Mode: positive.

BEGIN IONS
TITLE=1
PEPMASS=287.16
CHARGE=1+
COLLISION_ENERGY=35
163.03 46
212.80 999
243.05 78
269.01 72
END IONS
Best ion formula, uncertain: C18H23O3+. This spectrum alone may not be enough to confirm it. tR 5.5 min.

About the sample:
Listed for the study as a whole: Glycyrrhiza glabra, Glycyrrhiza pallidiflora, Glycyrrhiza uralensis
Mass spectrometer: LTQ-FT (Thermo Fisher Scientific)
This injection: organism: Glycyrrhiza uralensis; tissue: leaf; isolate: KDRI2022_SE34_GU0001
Study: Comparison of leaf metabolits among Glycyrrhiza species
